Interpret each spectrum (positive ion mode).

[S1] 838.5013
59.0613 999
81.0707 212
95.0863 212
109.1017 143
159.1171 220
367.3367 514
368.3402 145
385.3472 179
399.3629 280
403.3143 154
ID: Fragments with one fitting formula: 159.1171 C12H15+, 109.1017 C8H13+, 95.0863 C7H11+, 81.0707 C6H9+, 59.0613 C2H7N2+. RT 934 s.

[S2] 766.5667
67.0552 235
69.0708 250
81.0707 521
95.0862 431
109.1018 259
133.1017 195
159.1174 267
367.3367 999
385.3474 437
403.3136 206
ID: Fragments with one fitting formula: 159.1174 C12H15+, 133.1017 C10H13+, 109.1018 C8H13+, 95.0862 C7H11+, 81.0707 C6H9+, 69.0708 C5H9+, 67.0552 C5H7+. RT 935 s.

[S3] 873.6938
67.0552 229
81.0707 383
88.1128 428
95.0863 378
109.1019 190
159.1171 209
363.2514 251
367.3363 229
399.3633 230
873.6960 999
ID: Composition C55H94NaO6+; not identified further. A better scan would help confirm this. RT 935 s.
Peaks:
- 67.0552 = C5H7+
- 81.0707 = C6H9+
- 95.0863 = C7H11+
- 109.1019 = C8H13+
- 159.1171 = C12H15+
- 363.2514 = C20H36NaO4+
- 873.6960 = C55H94NaO6+ precursor

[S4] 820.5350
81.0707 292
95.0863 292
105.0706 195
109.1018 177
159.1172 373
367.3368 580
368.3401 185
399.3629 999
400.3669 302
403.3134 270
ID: Fragments with one fitting formula: 159.1172 C12H15+, 109.1018 C8H13+, 105.0706 C8H9+, 95.0863 C7H11+, 81.0707 C6H9+. RT 935 s.

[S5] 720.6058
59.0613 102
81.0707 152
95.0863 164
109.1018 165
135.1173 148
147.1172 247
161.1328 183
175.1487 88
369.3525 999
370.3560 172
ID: Fragments with one fitting formula: 161.1328 C12H17+, 147.1172 C11H15+, 135.1173 C10H15+, 109.1018 C8H13+, 95.0863 C7H11+, 81.0707 C6H9+, 59.0613 C2H7N2+. RT 935 s.

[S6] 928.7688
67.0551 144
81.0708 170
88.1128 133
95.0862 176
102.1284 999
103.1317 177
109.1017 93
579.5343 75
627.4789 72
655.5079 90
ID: Ion formula probably C50H106NO13+. This spectrum alone may not be enough to confirm it. RT 935 s.
Peaks:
- 67.0551 = C5H7+
- 81.0708 = C6H9+
- 95.0862 = C7H11+
- 109.1017 = C8H13+

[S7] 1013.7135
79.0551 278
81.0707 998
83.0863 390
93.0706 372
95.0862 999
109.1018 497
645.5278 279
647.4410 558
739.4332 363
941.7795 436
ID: Fragments with one fitting formula: 109.1018 C8H13+, 95.0862 C7H11+, 93.0706 C7H9+, 83.0863 C6H11+, 81.0707 C6H9+, 79.0551 C6H7+. RT 936 s.

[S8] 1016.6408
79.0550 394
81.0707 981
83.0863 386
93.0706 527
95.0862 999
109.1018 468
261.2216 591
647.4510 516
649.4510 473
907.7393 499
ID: Fragments with one fitting formula: 109.1018 C8H13+, 95.0862 C7H11+, 93.0706 C7H9+, 83.0863 C6H11+, 81.0707 C6H9+, 79.0550 C6H7+. RT 936 s.

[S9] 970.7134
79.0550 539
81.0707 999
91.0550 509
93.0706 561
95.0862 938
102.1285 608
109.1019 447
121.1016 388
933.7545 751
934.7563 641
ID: Fragments with one fitting formula: 121.1016 C9H13+, 109.1019 C8H13+, 102.1285 C6H16N+, 95.0862 C7H11+, 93.0706 C7H9+, 91.0550 C7H7+, 81.0707 C6H9+, 79.0550 C6H7+. Often a marker: 91.0550 (benzyl or tropylium); isomers are possible. RT 936 s.

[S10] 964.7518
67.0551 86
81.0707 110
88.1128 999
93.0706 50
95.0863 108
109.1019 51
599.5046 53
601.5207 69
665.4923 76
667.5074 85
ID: Fragments with one fitting formula: 109.1019 C8H13+, 95.0863 C7H11+, 88.1128 C5H14N+, 81.0707 C6H9+, 67.0551 C5H7+. RT 937 s.

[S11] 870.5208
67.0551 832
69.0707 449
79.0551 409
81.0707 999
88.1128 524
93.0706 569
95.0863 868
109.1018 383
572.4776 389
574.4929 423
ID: Fragments with one fitting formula: 109.1018 C8H13+, 95.0863 C7H11+, 93.0706 C7H9+, 88.1128 C5H14N+, 81.0707 C6H9+, 79.0551 C6H7+, 69.0707 C5H9+, 67.0551 C5H7+. RT 937 s.

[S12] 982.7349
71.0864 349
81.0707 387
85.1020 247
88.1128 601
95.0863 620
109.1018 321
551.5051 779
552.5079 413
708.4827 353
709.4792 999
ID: Fragments with one fitting formula: 109.1018 C8H13+, 95.0863 C7H11+, 88.1128 C5H14N+, 85.1020 C6H13+, 81.0707 C6H9+, 71.0864 C5H11+. RT 937 s.

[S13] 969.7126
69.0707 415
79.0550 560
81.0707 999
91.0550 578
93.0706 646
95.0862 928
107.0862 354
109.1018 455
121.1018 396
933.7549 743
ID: Fragments with one fitting formula: 121.1018 C9H13+, 109.1018 C8H13+, 107.0862 C8H11+, 95.0862 C7H11+, 93.0706 C7H9+, 91.0550 C7H7+, 81.0707 C6H9+, 79.0550 C6H7+, 69.0707 C5H9+. Often a marker: 91.0550 (benzyl or tropylium); isomers are possible. RT 937 s.

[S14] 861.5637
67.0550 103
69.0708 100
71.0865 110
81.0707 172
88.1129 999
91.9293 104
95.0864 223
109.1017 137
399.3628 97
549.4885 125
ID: Fragments with one fitting formula: 109.1017 C8H13+, 95.0864 C7H11+, 88.1129 C5H14N+, 81.0707 C6H9+, 71.0865 C5H11+, 69.0708 C5H9+, 67.0550 C5H7+. RT 938 s.

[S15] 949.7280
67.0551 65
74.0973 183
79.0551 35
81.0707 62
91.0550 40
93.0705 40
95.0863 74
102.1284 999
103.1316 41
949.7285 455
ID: Ion formula probably C61H98NaO6+. A better scan would help confirm this. Some main peaks are unassigned, so the spectrum may be mixed. RT 938 s.

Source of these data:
Species: Homo sapiens
Acquired on: Q-Exactive
Preparation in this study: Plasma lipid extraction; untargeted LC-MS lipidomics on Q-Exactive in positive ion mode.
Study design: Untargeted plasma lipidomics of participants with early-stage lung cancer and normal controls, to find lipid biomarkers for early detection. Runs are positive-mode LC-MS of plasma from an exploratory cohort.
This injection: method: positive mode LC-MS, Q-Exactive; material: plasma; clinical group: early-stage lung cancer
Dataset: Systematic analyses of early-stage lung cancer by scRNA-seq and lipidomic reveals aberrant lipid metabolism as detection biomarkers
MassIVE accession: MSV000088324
